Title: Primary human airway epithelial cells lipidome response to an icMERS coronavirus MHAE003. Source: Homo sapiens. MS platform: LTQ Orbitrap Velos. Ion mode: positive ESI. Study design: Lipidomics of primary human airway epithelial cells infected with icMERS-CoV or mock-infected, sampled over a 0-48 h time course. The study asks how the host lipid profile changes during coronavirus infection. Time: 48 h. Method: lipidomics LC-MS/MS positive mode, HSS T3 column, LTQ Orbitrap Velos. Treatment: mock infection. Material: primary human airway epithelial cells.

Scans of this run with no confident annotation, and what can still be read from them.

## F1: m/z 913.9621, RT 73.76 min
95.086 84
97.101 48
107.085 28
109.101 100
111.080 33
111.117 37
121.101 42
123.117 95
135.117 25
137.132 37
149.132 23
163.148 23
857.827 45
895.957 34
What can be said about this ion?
Mass differences fit H2O to 895.957. Fragments with one fitting formula: 163.148 C12H19+, 149.132 C11H17+, 137.132 C10H17+, 135.117 C10H15+, 123.117 C9H15+, 121.101 C9H13+, 111.117 C8H15+, 109.101 C8H13+, 107.085 C8H11+, 97.101 C7H13+, 95.086 C7H11+. No confident formula. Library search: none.

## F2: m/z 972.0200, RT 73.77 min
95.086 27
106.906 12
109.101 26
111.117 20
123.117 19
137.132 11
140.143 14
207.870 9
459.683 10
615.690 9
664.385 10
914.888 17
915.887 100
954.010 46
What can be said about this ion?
Mass differences fit H2O to 954.010. Fragments with one fitting formula: 140.143 C9H18N+, 137.132 C10H17+, 123.117 C9H15+, 111.117 C8H15+, 109.101 C8H13+, 95.086 C7H11+. No confident formula. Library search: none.

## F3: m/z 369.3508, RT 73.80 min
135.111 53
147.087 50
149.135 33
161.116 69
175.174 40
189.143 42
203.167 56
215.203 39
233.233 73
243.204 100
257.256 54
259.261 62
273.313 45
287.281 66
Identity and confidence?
Ion formula C27H45+; adduct and structure open. A better scan would help confirm this. Some main peaks are unassigned, so the spectrum may be mixed.

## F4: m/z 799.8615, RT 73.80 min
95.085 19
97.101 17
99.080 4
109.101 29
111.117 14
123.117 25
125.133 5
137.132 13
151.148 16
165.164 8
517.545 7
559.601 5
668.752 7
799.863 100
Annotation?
Fragments with one fitting formula: 165.164 C12H21+, 151.148 C11H19+, 137.132 C10H17+, 125.133 C9H17+, 123.117 C9H15+, 111.117 C8H15+, 109.101 C8H13+, 97.101 C7H13+, 95.085 C7H11+. No confident formula. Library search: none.

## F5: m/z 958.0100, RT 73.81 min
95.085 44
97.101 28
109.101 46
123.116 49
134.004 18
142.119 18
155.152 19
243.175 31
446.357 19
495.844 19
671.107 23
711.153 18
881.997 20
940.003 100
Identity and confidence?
Mass differences fit H2O to 940.003. Fragments with one fitting formula: 123.116 C9H15+, 109.101 C8H13+, 97.101 C7H13+, 95.085 C7H11+. No confident formula. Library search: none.

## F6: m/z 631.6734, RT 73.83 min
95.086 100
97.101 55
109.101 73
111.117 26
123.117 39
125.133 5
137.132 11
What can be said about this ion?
Likely formula C44H86O ([M+H]+, ion C44H87O+).
Candidates for C44H86O [M+H]+, with the chance of each: CCCCCCCCC=CCCCCCCCCCCCCC(O)CCCCCCCCCCCC=CCCCCCCCC (in silico) 0.08; CCCCCCCCC=CCCCCCCCCCCCCCC(=O)CCCCCCCCCCCCCCCCCCCC (in silico) 0.03; not listed 0.89
Assigned peaks: 137.132 C10H17+; 125.133 C9H17+; 123.117 C9H15+; 111.117 C8H15+; 109.101 C8H13+; 97.101 C7H13+; 95.086 C7H11+

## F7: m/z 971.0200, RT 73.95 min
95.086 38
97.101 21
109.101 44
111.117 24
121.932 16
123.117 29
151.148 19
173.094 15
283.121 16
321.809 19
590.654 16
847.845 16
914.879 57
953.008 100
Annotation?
Mass differences fit H2O to 953.008. Fragments with one fitting formula: 151.148 C11H19+, 123.117 C9H15+, 111.117 C8H15+, 109.101 C8H13+, 97.101 C7H13+, 95.086 C7H11+. No confident formula. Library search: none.

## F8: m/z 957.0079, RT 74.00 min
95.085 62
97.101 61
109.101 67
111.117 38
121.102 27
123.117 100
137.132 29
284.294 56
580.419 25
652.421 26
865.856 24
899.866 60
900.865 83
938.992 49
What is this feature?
Fragments with one fitting formula: 137.132 C10H17+, 123.117 C9H15+, 121.102 C9H13+, 111.117 C8H15+, 109.101 C8H13+, 97.101 C7H13+, 95.085 C7H11+. No confident formula. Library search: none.

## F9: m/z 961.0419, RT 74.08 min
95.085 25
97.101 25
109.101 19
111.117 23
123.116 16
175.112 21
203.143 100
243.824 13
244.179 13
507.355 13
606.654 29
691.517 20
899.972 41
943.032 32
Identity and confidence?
Mass differences fit H2O to 943.032. Fragments with one fitting formula: 123.116 C9H15+, 111.117 C8H15+, 109.101 C8H13+, 97.101 C7H13+, 95.085 C7H11+. No confident formula. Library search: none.

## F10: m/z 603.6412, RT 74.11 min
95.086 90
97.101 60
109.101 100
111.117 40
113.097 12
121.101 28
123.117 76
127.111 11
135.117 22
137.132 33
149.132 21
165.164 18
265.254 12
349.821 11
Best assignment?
Tentative formulas, best first: C42H83O+, score 0.71. If right, neutral C42H82O, [M+H]+. Under C42H83O+: fragment formulas: 265.254 C18H33O+, 165.164 C12H21+, 149.132 C11H17+, 137.132 C10H17+, 135.117 C10H15+, 127.111 C8H15O+, 123.117 C9H15+, 121.101 C9H13+, 113.097 C7H13O+, 111.117 C8H15+, 109.101 C8H13+, 97.101 C7H13+, 95.086 C7H11+. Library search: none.

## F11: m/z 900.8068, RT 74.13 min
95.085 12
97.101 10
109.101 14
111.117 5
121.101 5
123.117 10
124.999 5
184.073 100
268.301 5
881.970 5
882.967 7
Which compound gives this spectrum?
Fragments with one fitting formula: 123.117 C9H15+, 109.101 C8H13+, 97.101 C7H13+, 95.085 C7H11+. No confident formula. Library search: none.

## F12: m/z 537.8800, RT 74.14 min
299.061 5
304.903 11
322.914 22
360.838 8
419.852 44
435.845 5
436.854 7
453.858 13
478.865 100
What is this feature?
Reads as inorganic or metal-containing ion.

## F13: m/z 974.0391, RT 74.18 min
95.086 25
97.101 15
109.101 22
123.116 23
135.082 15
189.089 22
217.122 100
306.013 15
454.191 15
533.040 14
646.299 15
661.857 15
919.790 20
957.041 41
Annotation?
Fragments with one fitting formula: 123.116 C9H15+, 109.101 C8H13+, 97.101 C7H13+, 95.086 C7H11+. No confident formula. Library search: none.

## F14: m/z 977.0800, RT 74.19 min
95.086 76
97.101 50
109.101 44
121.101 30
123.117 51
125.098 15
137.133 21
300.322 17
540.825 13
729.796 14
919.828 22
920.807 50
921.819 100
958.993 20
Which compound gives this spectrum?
Fragments with one fitting formula: 137.133 C10H17+, 123.117 C9H15+, 121.101 C9H13+, 109.101 C8H13+, 97.101 C7H13+, 95.086 C7H11+. No confident formula. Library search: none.

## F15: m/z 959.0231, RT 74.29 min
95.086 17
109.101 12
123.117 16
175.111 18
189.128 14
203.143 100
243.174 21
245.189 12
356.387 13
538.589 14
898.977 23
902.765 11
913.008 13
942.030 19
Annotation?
Fragments with one fitting formula: 123.117 C9H15+, 109.101 C8H13+, 95.086 C7H11+. No confident formula. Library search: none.

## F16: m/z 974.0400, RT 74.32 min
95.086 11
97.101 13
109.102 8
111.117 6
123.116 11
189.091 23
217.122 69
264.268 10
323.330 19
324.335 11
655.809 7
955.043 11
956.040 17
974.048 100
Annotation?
Fragments with one fitting formula: 123.116 C9H15+, 111.117 C8H15+, 109.102 C8H13+, 97.101 C7H13+, 95.086 C7H11+. No confident formula. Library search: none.

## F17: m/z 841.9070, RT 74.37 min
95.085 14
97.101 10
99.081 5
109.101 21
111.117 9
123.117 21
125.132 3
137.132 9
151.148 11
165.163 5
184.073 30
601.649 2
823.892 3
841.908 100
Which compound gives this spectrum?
Fragments with one fitting formula: 165.163 C12H21+, 151.148 C11H19+, 137.132 C10H17+, 125.132 C9H17+, 123.117 C9H15+, 111.117 C8H15+, 109.101 C8H13+, 97.101 C7H13+, 95.085 C7H11+. No confident formula. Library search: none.

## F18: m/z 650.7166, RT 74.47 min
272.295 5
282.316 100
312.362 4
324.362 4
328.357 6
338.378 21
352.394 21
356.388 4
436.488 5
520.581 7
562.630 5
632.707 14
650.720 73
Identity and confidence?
Likely formula C44H91NO ([M+H]+, ion C44H92NO+).
Assigned peaks: 650.720 C44H92NO+ precursor; 632.707 C44H90N+ loss of H2O; 562.630 C39H80N+ loss of C5H12O; 520.581 C36H74N+; 436.488 C30H62N+; 356.388 C23H50NO+; 352.394 C24H50N+; 338.378 C23H48N+; 328.357 C21H46NO+; 324.362 C22H46N+; 312.362 C21H46N+; 282.316 C19H40N+; 272.295 C17H38NO+

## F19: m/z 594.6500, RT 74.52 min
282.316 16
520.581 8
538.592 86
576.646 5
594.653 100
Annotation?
Best ion formula, uncertain: C40H84NO+. Likely class: Organonitrogen compounds.
Candidates for C40H83NO [M+H]+, with the chance of each: CCCCCCCCCCCCCCCCCC[N+]([O-])(CCCCCCCCCCCCCCCCCC)C(C)(C)C (in silico) 0.05; N-butyl-N-octadecyloctadecan-1-amine oxide, CCCCCCCCCCCCCCCCCC[N+]([O-])(CCCC)CCCCCCCCCCCCCCCCCC 0.05; not listed 0.90
Assigned peaks: 594.653 C40H84NO+ precursor; 576.646 C40H82N+ loss of H2O; 538.592 C36H76NO+ loss of C4H8; 520.581 C36H74N+ loss of C4H10O; 282.316 C19H40N+

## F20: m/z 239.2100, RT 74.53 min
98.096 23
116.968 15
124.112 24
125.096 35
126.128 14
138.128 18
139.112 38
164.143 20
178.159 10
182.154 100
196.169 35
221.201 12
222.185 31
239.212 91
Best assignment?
Likely formula C14H26N2O ([M+H]+, ion C14H27N2O+).
Assigned peaks: 239.212 C14H27N2O+ precursor; 222.185 C14H24NO+ loss of NH3; 221.201 C14H25N2+ loss of H2O; 196.169 C12H22NO+ loss of C2H5N; 182.154 C11H20NO+ loss of C3H7N; 178.159 C12H20N+ loss of C2H7NO; 164.143 C11H18N+ loss of C3H9NO; 139.112 C9H15O+; 138.128 C9H16N+; 126.128 C8H16N+; 125.096 C8H13O+; 124.112 C8H14N+; 98.096 C6H12N+

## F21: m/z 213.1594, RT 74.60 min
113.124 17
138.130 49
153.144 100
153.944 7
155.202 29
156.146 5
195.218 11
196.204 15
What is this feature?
Best ion formula, uncertain: C11H21N2O2+. Some main peaks are unassigned, so the spectrum may be mixed.

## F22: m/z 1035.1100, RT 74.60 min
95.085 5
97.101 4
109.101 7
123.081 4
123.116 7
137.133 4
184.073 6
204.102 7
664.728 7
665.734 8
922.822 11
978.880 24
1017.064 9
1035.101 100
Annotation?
Fragments with one fitting formula: 137.133 C10H17+, 123.116 C9H15+, 123.081 C8H11O+, 109.101 C8H13+, 97.101 C7H13+, 95.085 C7H11+. No confident formula. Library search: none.

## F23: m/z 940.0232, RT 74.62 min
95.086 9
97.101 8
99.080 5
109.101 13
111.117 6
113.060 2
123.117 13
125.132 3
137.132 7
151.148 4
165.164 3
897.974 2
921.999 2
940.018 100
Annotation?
Mass differences fit C3H6 to 897.974. Fragments with one fitting formula: 165.164 C12H21+, 151.148 C11H19+, 137.132 C10H17+, 125.132 C9H17+, 123.117 C9H15+, 111.117 C8H15+, 109.101 C8H13+, 97.101 C7H13+, 95.086 C7H11+. No confident formula. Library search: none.

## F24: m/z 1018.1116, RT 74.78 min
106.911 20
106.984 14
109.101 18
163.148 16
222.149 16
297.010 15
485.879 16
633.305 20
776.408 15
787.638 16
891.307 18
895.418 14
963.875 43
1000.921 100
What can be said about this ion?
Fragments with one fitting formula: 163.148 C12H19+, 109.101 C8H13+. No confident formula. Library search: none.

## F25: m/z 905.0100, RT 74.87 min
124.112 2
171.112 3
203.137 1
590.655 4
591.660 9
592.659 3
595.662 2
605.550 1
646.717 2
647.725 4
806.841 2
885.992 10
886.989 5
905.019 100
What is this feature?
Fragments with one fitting formula: 124.112 C8H14N+. No confident formula. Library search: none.

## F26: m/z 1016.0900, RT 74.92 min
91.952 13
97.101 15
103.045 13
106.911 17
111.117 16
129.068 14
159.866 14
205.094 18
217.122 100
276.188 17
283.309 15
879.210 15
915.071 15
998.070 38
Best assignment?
Fragments with one fitting formula: 111.117 C8H15+, 97.101 C7H13+. No confident formula. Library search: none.

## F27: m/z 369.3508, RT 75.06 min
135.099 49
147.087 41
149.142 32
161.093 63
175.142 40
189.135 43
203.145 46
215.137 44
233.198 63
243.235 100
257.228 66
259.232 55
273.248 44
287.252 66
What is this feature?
Best ion formula, uncertain: C27H45+. Some main peaks are unassigned, so the spectrum may be mixed.

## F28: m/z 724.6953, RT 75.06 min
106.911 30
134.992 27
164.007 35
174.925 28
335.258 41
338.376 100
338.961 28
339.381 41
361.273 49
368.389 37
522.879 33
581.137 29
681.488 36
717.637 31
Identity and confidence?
Best ion formula, uncertain: C49H90NO2+. A better scan would help confirm this.

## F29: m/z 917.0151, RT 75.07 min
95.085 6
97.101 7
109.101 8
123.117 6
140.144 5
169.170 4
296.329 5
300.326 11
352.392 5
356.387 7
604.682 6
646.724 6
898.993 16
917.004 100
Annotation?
Fragments with one fitting formula: 169.170 C10H21N2+, 140.144 C9H18N+, 123.117 C9H15+, 109.101 C8H13+, 97.101 C7H13+, 95.085 C7H11+. No confident formula. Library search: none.
